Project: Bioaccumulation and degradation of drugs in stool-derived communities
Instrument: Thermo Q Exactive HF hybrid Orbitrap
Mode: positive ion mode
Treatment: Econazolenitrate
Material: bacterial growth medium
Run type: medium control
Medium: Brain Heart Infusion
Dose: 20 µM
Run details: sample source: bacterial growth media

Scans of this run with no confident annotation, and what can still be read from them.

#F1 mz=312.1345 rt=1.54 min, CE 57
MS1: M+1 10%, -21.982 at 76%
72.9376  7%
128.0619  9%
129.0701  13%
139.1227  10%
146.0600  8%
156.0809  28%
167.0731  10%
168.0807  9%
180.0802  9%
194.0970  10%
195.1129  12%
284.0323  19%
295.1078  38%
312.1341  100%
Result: Losses from the precursor: NH3 to 295.1078. Tentative composition C17H18N3O3+. The call may need more than this one scan. Estimated probability 0.82.

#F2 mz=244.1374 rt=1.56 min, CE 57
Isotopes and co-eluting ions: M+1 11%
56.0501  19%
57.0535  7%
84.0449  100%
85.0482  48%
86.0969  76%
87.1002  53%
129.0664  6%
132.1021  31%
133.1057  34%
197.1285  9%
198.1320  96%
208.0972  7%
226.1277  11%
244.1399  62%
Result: Losses from the precursor: H2O to 226.1277, CH2O2 to 198.1320. Composition C11H19N2O4+; not identified further. The selected precursor is its M+1 isotope peak.

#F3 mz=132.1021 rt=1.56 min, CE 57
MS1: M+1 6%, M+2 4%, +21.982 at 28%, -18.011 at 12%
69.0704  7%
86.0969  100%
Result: Losses from the precursor: CH2O2 to 86.0969. Fragment formulas: 86.0969 C5H12N+, 69.0704 C5H9+. Likely formula C6H13NO2 ([M+H]+, ion C6H14NO2+). Likely class: Carboxylic acids and derivatives. Estimated probability 0.86.
Chance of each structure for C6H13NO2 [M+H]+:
Leucine, CC(C)CC(N)C(=O)O, p=34%
Isoleucine, CCC(C)C(N)C(=O)O, p=10%
Norleucine, CCCCC(N)C(=O)O, p=4%
none of these, p=52%

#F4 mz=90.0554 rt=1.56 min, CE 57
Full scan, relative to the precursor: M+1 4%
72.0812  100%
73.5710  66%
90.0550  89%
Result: Tentative composition C3H8NO2+. This scan alone may not settle the call. Much of the strong signal is not assigned to this ion.

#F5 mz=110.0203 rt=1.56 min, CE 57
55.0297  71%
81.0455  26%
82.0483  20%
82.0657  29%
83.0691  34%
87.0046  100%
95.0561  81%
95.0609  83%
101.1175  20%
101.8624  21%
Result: Probably not a sample metabolite as such: magnesium adduct ion, MgC2H4N3O+. This scan alone may not settle the call. Estimated probability 0.90.

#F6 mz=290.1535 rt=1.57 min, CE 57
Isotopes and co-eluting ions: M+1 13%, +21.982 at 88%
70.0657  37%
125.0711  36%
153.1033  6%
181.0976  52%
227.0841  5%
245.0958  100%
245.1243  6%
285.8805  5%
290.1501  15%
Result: Losses from the precursor: C2H7N to 245.0958. Tentative composition C12H24N3O3S+. Estimated probability 0.62.

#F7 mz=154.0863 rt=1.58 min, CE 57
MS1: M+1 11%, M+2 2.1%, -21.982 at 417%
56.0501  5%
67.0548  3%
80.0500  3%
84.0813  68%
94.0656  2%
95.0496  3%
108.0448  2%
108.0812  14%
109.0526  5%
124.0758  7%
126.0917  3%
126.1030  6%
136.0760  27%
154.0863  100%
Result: Losses from the precursor: H2O to 136.0760, CH2O to 124.0758, CH2O2 to 108.0812. Likely formula C8H11NO2 ([M+H]+, ion C8H12NO2+). Estimated probability 0.71.

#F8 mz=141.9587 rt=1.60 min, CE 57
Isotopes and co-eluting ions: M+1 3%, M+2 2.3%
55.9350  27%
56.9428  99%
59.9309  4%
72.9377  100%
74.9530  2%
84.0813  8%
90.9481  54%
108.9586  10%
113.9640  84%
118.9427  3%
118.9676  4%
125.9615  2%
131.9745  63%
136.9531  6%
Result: Reads as inorganic or metal-containing ion. Estimated probability 0.80.
